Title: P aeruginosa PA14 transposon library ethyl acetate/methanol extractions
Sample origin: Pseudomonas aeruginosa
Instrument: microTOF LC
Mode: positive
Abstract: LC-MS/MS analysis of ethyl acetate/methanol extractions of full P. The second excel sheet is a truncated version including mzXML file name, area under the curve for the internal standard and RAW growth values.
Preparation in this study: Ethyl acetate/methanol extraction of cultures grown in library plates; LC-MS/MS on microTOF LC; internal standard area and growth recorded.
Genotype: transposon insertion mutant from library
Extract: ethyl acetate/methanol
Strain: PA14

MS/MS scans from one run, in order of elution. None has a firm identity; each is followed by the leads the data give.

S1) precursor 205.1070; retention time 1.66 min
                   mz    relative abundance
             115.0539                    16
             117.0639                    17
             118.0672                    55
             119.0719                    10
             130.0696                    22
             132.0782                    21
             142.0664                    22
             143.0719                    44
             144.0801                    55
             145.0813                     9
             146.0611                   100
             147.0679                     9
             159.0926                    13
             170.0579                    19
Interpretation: Probably not a sample metabolite as such: calcium adduct ion, CaC6H19N3O2+.

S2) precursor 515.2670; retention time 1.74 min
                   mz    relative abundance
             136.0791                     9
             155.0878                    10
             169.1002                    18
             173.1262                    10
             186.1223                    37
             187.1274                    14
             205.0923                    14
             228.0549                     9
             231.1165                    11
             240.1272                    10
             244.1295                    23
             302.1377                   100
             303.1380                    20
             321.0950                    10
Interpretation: Ion formula probably C27H39N4O4S+. This scan alone may not settle the call.
Candidates for C27H38N4O4S [M+H]+, with the chance of each: Cc1ncsc1-c1ccc(CNC(=O)C2CCCN2C(=O)C(NC(=O)OC(C)(C)C)C(C)(C)C)cc1 (0.24); none of these (0.76)
Peaks: 136.0791: C5H14NOS+; 155.0878: C9H15S+; 169.1002: C13H13+; 186.1223: C8H16N3O2+; 205.0923: C6H13N4O4+; 240.1272: C9H22NO4S+; 244.1295: C10H18N3O4+; 302.1377: C17H20NO4+

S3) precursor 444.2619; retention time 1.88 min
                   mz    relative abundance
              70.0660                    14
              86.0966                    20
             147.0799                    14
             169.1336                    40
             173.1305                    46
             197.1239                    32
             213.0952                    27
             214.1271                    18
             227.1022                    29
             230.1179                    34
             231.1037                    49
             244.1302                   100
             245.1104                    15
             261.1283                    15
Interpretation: Ion formula probably C22H38NO8+. This spectrum alone may not be enough to confirm it.
Peaks: 147.0799: C10H11O+; 173.1305: C13H17+; 213.0952: C7H17O7+; 230.1179: C14H16NO2+
